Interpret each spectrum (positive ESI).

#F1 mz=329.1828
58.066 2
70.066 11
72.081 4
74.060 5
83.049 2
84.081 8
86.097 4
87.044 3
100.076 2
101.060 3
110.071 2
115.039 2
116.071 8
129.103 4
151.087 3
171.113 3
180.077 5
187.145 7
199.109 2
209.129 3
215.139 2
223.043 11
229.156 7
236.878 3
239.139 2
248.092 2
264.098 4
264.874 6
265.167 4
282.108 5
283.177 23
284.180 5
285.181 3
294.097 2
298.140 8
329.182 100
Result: Ion formula probably C14H25N4O5+. A better scan would help confirm this. It comes off at 1.5 min.
Fragment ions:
- 58.066 = C3H8N+
- 70.066 = C4H8N+
- 72.081 = C4H10N+
- 74.060 = C3H8NO+
- 83.049 = C5H7O+
- 84.081 = C5H10N+
- 86.097 = C5H12N+
- 87.044 = C4H7O2+
- 100.076 = C5H10NO+
- 101.060 = C5H9O2+
- 110.071 = C5H8N3+
- 115.039 = C5H7O3+
- 116.071 = C5H10NO2+
- 129.103 = C6H13N2O+
- 151.087 = C8H11N2O+
- 171.113 = C8H15N2O2+
- 180.077 = C8H10N3O2+
- 187.145 = C9H19N2O2+
- 199.109 = C9H15N2O3+
- 209.129 = C11H17N2O2+
- 215.139 = C10H19N2O3+
- 229.156 = C11H21N2O3+
- 239.139 = C12H19N2O3+
- 265.167 = C13H21N4O2+
- 283.177 = C13H23N4O3+
- 298.140 = C13H20N3O5+
- 329.182 = C14H25N4O5+ precursor

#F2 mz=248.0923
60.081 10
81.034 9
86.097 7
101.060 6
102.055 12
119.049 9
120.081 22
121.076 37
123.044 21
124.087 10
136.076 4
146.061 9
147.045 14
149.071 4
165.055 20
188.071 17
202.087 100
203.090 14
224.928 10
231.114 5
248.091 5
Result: C13H14NO4+; most likely C13H13NO4 as [M+H]+. No structure assigned. It comes off at 1.5 min.
Ranked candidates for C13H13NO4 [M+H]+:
- 33% 2-(but-2-ynoylamino)-3-(4-hydroxyphenyl)propanoic acid, CC#CC(=O)NC(Cc1ccc(O)cc1)C(=O)O
- 67% none of these
Fragment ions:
- 81.034 = C5H5O+
- 101.060 = C5H9O2+
- 102.055 = C4H8NO2+
- 119.049 = C8H7O+
- 120.081 = C8H10N+
- 123.044 = C7H7O2+
- 136.076 = C8H10NO+
- 146.061 = C9H8NO+
- 147.045 = C9H7O2+
- 165.055 = C9H9O3+
- 188.071 = C11H10NO2+
- 202.087 = C12H12NO2+
- 248.091 = C13H14NO4+ precursor

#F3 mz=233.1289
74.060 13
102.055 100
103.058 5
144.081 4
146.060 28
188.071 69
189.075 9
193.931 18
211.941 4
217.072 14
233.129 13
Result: Likely 2-(dimethylamino)-3-(1H-indol-3-yl)propanoic acid, CN(C)C(Cc1c[nH]c2ccccc12)C(=O)O (C13H16N2O2, [M+H]+). Class: Indoles and derivatives. It comes off at 1.5 min.
Ranked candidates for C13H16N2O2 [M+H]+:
- 71% 2-(dimethylamino)-3-(1H-indol-3-yl)propanoic acid, CN(C)C(Cc1c[nH]c2ccccc12)C(=O)O
- 29% none of these
Fragment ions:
- 74.060 = C3H8NO+
- 102.055 = C4H8NO2+ (*C(C(=O)O)N(C)C)
- 144.081 = C10H10N+
- 146.060 = C9H8NO+
- 188.071 = C11H10NO2+
- 233.129 = C13H17N2O2+ precursor

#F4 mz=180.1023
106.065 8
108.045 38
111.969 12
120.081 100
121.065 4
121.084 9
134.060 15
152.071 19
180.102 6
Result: Likely Methyl l-phenylalaninate, COC(=O)C(N)Cc1ccccc1 or a close isomer (C10H13NO2, [M+H]+). It comes off at 1.5 min.
Ranked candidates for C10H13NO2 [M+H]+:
- 46% Methyl l-phenylalaninate, COC(=O)C(N)Cc1ccccc1
- 54% none of these
Fragment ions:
- 106.065 = C7H8N+
- 108.045 = C6H6NO+
- 120.081 = C8H10N+
- 121.065 = C8H9O+
- 134.060 = C8H8NO+
- 152.071 = C8H10NO2+
- 180.102 = C10H14NO2+ precursor

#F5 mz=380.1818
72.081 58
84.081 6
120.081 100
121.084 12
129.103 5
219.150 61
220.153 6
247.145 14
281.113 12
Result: [M+H]+ of C18H25N3O6; a weak lead is Val-Phe-Asp, CC(C)C(N)C(=O)NC(Cc1ccccc1)C(=O)NC(CC(=O)O)C(=O)O or something close to it. It comes off at 1.5 min.
Ranked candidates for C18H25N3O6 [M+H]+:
- 62% Val-Phe-Asp, CC(C)C(N)C(=O)NC(Cc1ccccc1)C(=O)NC(CC(=O)O)C(=O)O
- 38% none of these
Fragment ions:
- 72.081 = C4H10N+
- 84.081 = C5H10N+
- 120.081 = C8H10N+
- 129.103 = C6H13N2O+
- 219.150 = C13H19N2O+
- 247.145 = C14H19N2O2+
- 281.113 = C13H17N2O5+

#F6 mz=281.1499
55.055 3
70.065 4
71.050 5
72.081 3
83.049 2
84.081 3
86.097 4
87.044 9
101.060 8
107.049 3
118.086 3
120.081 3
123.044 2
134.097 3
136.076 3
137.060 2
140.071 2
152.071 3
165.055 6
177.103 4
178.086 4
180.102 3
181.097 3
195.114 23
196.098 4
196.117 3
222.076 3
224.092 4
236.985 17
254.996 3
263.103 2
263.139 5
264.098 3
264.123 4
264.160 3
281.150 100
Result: C14H21N2O4+; most likely C14H20N2O4 as [M+H]+. No structure assigned. It comes off at 1.5 min.
Fragment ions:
- 55.055 = C4H7+
- 70.065 = C4H8N+
- 71.050 = C4H7O+
- 72.081 = C4H10N+
- 83.049 = C5H7O+
- 84.081 = C5H10N+
- 86.097 = C5H12N+
- 87.044 = C4H7O2+
- 101.060 = C5H9O2+
- 107.049 = C7H7O+
- 118.086 = C5H12NO2+
- 120.081 = C8H10N+
- 123.044 = C7H7O2+
- 134.097 = C9H12N+
- 136.076 = C8H10NO+
- 137.060 = C8H9O2+
- 140.071 = C7H10NO2+
- 152.071 = C8H10NO2+
- 165.055 = C9H9O3+
- 177.103 = C10H13N2O+
- 178.086 = C10H12NO2+
- 180.102 = C10H14NO2+
- 181.097 = C9H13N2O2+
- 195.114 = C10H15N2O2+
- 196.098 = C10H14NO3+
- 222.076 = C11H12NO4+
- 224.092 = C11H14NO4+
- 263.139 = C14H19N2O3+
- 264.123 = C14H18NO4+
- 281.150 = C14H21N2O4+ precursor

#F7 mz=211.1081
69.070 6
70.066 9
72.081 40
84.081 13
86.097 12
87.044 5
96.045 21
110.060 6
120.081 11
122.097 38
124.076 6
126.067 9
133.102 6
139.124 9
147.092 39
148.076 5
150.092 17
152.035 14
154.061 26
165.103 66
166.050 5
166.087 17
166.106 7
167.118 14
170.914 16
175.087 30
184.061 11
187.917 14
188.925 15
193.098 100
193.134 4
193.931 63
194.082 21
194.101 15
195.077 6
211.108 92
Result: C10H15N2O3+; most likely C10H14N2O3 as [M+H]+. No structure assigned. It comes off at 1.5 min.
Ranked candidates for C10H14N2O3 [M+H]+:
- 17% NCCCCn1c(C=O)ccc1C(=O)O (in silico)
- 83% none of these
Fragment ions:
- 69.070 = C5H9+
- 70.066 = C4H8N+
- 72.081 = C4H10N+
- 84.081 = C5H10N+
- 86.097 = C5H12N+
- 87.044 = C4H7O2+
- 96.045 = C5H6NO+
- 110.060 = C6H8NO+
- 120.081 = C8H10N+
- 122.097 = C8H12N+
- 124.076 = C7H10NO+
- 139.124 = C8H15N2+
- 147.092 = C9H11N2+
- 148.076 = C9H10NO+
- 150.092 = C9H12NO+
- 152.035 = C7H6NO3+
- 165.103 = C9H13N2O+
- 166.050 = C8H8NO3+
- 166.087 = C9H12NO2+
- 167.118 = C9H15N2O+
- 175.087 = C10H11N2O+
- 193.098 = C10H13N2O2+
- 194.082 = C10H12NO3+
- 195.077 = C9H11N2O3+
- 211.108 = C10H15N2O3+ precursor

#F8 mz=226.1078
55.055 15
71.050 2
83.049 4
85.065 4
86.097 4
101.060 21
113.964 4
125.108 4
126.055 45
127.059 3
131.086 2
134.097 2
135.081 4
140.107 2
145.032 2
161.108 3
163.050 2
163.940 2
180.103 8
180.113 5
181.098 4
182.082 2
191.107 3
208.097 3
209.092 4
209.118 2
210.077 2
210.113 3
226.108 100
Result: C11H16NO4+; most likely C11H15NO4 as [M+H]+. No structure assigned. It comes off at 1.5 min.
Ranked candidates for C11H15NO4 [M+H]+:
- 21% 5-(3-hydroxy-2-methyl-4-oxo-1-pyridinyl)pentanoic acid, Cc1c(O)c(=O)ccn1CCCCC(=O)O
- 6% Cc1c(O)c(=O)ccn1C1CCC(CO)O1
- 73% none of these
Fragment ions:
- 55.055 = C4H7+
- 71.050 = C4H7O+
- 83.049 = C5H7O+
- 85.065 = C5H9O+
- 86.097 = C5H12N+
- 101.060 = C5H9O2+
- 126.055 = C6H8NO2+
- 131.086 = C10H11+
- 134.097 = C9H12N+
- 135.081 = C9H11O+
- 140.107 = C8H14NO+
- 180.103 = C10H14NO2+
- 182.082 = C9H12NO3+
- 208.097 = C11H14NO3+
- 210.077 = C10H12NO4+
- 226.108 = C11H16NO4+ precursor

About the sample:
Organism: Homo sapiens
Instrument: Q Exactive
Study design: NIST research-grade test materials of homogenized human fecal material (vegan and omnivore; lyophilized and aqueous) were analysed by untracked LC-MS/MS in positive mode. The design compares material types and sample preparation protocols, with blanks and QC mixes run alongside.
Run details: material: feces; extract: methanol-water (1:1); treatment: vegan diet; method: Q Exactive, C18 reverse phase, positive mode; material form: lyophilized
Study: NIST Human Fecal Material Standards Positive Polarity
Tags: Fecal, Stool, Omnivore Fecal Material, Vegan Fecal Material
